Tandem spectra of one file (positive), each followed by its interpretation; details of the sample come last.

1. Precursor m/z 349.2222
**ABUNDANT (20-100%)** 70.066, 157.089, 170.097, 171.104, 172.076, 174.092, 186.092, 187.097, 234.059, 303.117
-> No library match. Formula: undetermined. Small ions: 70.066 C4H8N+. Commonly read as 70.066 (proline immonium), though other structures fit. Retention time: 21.4 min.

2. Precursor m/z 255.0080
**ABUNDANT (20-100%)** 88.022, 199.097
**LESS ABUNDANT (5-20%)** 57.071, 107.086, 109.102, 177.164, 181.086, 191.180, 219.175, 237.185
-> Ion C10H11N2S3+, likely [M+H]+ of C10H10N2S3; structure open. Likely class: Benzothiazoles. This scan alone may not settle the call. Retention time: 21.4 min.
Peak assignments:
m/z 88.022 C3H6NS+
Ranked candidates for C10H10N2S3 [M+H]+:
1,3-benzothiazol-2-yl N,N-dimethylcarbamodithioate, CN(C)C(=S)Sc1nc2ccccc2s1: 21%
none of these: 79%

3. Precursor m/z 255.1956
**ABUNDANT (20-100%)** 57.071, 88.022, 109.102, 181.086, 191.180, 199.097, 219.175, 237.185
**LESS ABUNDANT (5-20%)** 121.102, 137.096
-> Ion C15H27O3+, likely [M+H]+ of C15H26O3; structure open. Much of the strong signal is not assigned to this ion. Retention time: 21.4 min.

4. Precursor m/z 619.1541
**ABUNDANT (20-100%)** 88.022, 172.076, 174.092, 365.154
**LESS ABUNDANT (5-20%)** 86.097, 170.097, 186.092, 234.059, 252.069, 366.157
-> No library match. Formula: undetermined. Small ions: 86.097 C5H12N+. Retention time: 21.4 min.

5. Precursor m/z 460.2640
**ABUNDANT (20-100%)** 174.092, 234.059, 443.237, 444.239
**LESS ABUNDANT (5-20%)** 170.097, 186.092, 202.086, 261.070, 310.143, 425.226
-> Ion formula probably C25H38N3O3S+. Retention time: 21.5 min.
Peak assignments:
m/z 186.092 C12H12NO+
m/z 234.059 C12H12NO2S+
m/z 261.070 C13H13N2O2S+
m/z 425.226 C25H33N2O2S+
m/z 443.237 C25H35N2O3S+

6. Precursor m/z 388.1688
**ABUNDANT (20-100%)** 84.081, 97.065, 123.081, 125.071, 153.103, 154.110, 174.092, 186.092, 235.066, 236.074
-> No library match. Tentative formulas, best first: C20H26N3O3S+, score 0.29. Small ions: 125.071 C6H9N2O+, 123.081 C8H11O+, 97.065 C6H9O+, 84.081 C5H10N+. Commonly read as 84.081 (lysine or pipecolate immonium), though other structures fit. Retention time: 21.4 min.

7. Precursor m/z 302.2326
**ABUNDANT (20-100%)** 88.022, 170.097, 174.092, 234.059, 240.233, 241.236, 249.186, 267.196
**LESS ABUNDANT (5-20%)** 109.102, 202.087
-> Ion formula probably C16H32NO4+. Much of the strong signal is not assigned to this ion. Retention time: 21.3 min.

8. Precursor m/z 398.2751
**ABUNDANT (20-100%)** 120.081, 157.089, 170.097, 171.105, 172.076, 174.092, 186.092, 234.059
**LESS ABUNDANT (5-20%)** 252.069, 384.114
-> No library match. Tentative formulas, best first: C18H40NO8+, score 0.53. The first would be C18H36O8 as [M+NH4]+. If C18H40NO8+: fragment formulas: 186.092 C12H12NO+, 172.076 C11H10NO+. Retention time: 21.5 min.

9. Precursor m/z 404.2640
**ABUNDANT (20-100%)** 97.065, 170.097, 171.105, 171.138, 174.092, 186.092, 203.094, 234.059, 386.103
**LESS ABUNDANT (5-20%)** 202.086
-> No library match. Tentative formulas, best first: C20H38NO7+, score 0.23. Small ions: 97.065 C6H9O+. Retention time: 21.4 min.

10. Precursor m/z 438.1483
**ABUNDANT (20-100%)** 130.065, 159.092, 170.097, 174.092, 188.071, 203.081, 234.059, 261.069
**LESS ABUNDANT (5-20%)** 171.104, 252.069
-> Tentatively CN(C)c1cccc2c(S(=O)(=O)NC(Cc3c[nH]c4ccccc34)C(=O)O)cccc12 (C23H23N3O4S, [M+H]+). Likely class: Naphthalenes. Retention time: 21.4 min.
Peak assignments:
m/z 130.065 C9H8N+
m/z 159.092 C10H11N2+
m/z 188.071 C11H10NO2+
m/z 234.059 C12H12NO2S+
Ranked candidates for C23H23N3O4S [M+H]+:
CN(C)c1cccc2c(S(=O)(=O)NC(Cc3c[nH]c4ccccc34)C(=O)O)cccc12: 59%
none of these: 41%

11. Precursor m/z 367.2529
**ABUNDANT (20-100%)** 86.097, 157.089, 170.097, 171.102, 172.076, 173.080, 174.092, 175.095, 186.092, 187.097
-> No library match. Formula: undetermined. Small ions: 86.097 C5H12N+. Commonly read as 86.097 (leucine or isoleucine immonium), though other structures fit. Retention time: 21.4 min.

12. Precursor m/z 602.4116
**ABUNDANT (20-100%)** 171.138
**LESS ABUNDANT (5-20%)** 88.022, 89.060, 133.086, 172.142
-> Tentatively CCCCCCCC(=O)OCCOCCOCCOCCOCCOCCOCCOCCOCCOCCO (C28H56O12, [M+NH4]+). Retention time: 21.5 min.
Peak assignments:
m/z 89.060 C4H9O2+
m/z 133.086 C6H13O3+
m/z 171.138 C10H19O2+
Ranked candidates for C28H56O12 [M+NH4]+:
CCCCCCCC(=O)OCCOCCOCCOCCOCCOCCOCCOCCOCCOCCO: 57%
CCCCC(CC)C(=O)OCCOCCOCCOCCOCCOCCOCCOCCOCCOCCO: 19%
none of these: 24%

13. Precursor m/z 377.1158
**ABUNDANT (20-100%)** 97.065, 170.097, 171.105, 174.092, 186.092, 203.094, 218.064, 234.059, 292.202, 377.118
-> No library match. Formula: undetermined. Small ions: 97.065 C6H9O+. Retention time: 21.4 min.

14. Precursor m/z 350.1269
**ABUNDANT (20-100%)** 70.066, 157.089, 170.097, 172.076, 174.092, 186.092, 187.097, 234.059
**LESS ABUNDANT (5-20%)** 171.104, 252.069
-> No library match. Formula: undetermined. Small ions: 70.066 C4H8N+. Commonly read as 70.066 (proline immonium), though other structures fit. Retention time: 21.4 min.

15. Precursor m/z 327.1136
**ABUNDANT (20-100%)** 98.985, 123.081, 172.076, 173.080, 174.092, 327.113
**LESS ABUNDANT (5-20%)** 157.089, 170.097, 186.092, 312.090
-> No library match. Formula: undetermined. Small ions: 123.081 C8H11O+. Retention time: 21.4 min.

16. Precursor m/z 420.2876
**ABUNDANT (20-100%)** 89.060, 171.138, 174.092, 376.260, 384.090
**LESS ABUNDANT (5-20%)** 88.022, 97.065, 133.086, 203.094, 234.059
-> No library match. Formula: undetermined. Small ions: 97.065 C6H9O+, 89.060 C4H9O2+. Commonly read as 89.060 (polyethylene glycol unit), though other structures fit. Retention time: 21.5 min.

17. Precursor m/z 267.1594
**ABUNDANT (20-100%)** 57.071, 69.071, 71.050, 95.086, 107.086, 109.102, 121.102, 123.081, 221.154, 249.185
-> Ion C15H23O4+, likely [M+H]+ of C15H22O4; structure open. Retention time: 21.4 min.
Peak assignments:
m/z 57.071 C4H9+
m/z 69.071 C5H9+
m/z 71.050 C4H7O+
m/z 95.086 C7H11+
m/z 107.086 C8H11+
m/z 109.102 C8H13+
m/z 121.102 C9H13+
m/z 123.081 C8H11O+
m/z 221.154 C14H21O2+

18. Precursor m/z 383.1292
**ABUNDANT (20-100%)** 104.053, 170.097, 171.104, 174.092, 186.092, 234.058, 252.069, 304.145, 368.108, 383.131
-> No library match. Formula: undetermined. Retention time: 21.5 min.

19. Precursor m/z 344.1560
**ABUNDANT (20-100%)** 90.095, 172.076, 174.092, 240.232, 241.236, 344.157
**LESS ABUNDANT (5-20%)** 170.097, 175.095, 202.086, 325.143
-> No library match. Formula: undetermined. Retention time: 21.4 min.

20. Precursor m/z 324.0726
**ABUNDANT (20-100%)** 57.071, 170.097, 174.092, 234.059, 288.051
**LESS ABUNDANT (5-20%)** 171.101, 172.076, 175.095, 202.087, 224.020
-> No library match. Tentative formulas, best first: C15H18NO3S2+, score 0.64. The first would be C15H17NO3S2 as [M+H]+. If C15H18NO3S2+: peaks explained: 288.051 C15H14NOS2+, 234.059 C12H12NO2S+, 224.020 C10H10NOS2+, 202.087 C12H12NO2+, 172.076 C11H10NO+, 57.071 C4H9+. Losses from the precursor: 2 H2O to 288.051. Retention time: 21.4 min.

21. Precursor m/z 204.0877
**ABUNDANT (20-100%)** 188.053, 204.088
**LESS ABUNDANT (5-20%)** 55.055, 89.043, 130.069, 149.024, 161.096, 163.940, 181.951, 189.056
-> Ion formula probably C9H18NS2+. The call may need more than this one scan. Retention time: 21.4 min.

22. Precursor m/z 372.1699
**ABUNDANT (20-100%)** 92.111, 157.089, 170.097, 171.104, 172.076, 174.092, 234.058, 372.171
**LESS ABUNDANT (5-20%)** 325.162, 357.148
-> Likely calcium adduct ion: CaC13H33N2O5Cl+. Retention time: 21.4 min.

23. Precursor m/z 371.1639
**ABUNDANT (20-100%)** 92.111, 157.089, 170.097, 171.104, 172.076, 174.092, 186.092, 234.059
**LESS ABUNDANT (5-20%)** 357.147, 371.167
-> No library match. Formula: undetermined. Retention time: 21.4 min.

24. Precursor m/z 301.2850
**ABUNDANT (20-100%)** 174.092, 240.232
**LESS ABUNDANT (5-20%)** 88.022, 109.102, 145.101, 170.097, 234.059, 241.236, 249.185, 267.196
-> Ion C17H37N2O2+, likely [M+H]+ of C17H36N2O2; structure open. Retention time: 21.4 min.
Peak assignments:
m/z 109.102 C8H13+
m/z 145.101 C11H13+
m/z 240.232 C15H30NO+
Ranked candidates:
lauramidopropyl dimethylamine oxide, CCCCCCCCCCCC(=O)NCCC[N+](C)(C)[O-] as [M+H]+: 30%
3-(dodecanoylamino)propyl-hydroxy-dimethylazanium, CCCCCCCCCCCC(=O)NCCC[N+](C)(C)O as [M]+: 4%
none of these: 66%

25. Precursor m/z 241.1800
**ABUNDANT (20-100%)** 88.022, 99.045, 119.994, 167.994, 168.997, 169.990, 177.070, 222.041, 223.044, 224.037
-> Ion formula probably C14H25O3+. Much of the strong signal is not assigned to this ion. Retention time: 21.3 min.

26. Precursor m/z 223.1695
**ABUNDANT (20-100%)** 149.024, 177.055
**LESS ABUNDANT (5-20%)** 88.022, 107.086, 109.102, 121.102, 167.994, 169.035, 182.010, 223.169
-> Ion formula probably C14H23O2+. Much of the strong signal is not assigned to this ion. Retention time: 21.4 min.

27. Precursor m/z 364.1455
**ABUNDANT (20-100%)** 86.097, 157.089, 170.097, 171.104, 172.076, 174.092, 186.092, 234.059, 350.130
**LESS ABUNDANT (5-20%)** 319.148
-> Likely calcium adduct ion: CaC12H28N4O4S+. Retention time: 21.4 min.

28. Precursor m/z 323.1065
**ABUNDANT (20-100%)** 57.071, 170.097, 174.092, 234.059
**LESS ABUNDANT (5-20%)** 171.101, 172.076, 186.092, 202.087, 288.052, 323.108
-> Ion formula probably C15H19N2O4S+. This scan alone may not settle the call. Retention time: 21.4 min.
Peak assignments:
m/z 57.071 C4H9+
m/z 172.076 C11H10NO+
m/z 186.092 C12H12NO+
m/z 202.087 C12H12NO2+
m/z 234.059 C12H12NO2S+
m/z 323.108 precursor

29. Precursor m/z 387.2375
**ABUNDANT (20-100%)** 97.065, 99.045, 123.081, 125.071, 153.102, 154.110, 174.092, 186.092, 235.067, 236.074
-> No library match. Formula: undetermined. Small ions: 123.081 C8H11O+, 99.045 C5H7O2+, 97.065 C6H9O+. Retention time: 21.3 min.

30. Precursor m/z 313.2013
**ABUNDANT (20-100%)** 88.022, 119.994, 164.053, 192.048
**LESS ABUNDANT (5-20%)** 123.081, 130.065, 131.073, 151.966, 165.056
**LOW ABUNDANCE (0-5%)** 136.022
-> Ion formula C17H29O5+; adduct and structure open. Another ion of the same compound would help confirm this. Much of the strong signal is not assigned to this ion. Retention time: 21.3 min.

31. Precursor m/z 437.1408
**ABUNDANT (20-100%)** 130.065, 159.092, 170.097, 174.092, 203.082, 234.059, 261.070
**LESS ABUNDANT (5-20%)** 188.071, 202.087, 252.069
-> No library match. Formula: undetermined. Small ions: 159.092 C10H11N2+, 130.065 C9H8N+. Commonly read as 159.092 (tryptophan immonium), 130.065 (indole methylene), though other structures fit. Retention time: 21.3 min.

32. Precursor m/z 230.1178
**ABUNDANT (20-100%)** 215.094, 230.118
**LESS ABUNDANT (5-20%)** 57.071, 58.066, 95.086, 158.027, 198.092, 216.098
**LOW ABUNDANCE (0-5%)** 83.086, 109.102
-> Ion C14H16NO2+, likely [M+H]+ of C14H15NO2; structure open. Retention time: 21.4 min.
Peak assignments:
m/z 57.071 C4H9+
m/z 58.066 C3H8N+
m/z 83.086 C6H11+
m/z 95.086 C7H11+
m/z 109.102 C8H13+
m/z 198.092 C13H12NO+
m/z 215.094 C13H13NO2+•
m/z 230.118 precursor

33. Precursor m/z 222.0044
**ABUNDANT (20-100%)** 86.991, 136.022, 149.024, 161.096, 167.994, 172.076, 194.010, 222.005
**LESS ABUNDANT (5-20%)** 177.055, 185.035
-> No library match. Formula: undetermined. Losses from the precursor: CO to 194.010. Retention time: 21.4 min.

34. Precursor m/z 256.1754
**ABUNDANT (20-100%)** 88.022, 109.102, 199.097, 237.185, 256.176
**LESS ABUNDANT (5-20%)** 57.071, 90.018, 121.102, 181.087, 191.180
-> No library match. Formula: undetermined. Small ions: 121.102 C9H13+, 109.102 C8H13+, 57.071 C4H9+. Retention time: 21.4 min.

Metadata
Source given for the study: environmental samples
Material: fracking fluid
Method: amino acid targeted analysis
Dataset: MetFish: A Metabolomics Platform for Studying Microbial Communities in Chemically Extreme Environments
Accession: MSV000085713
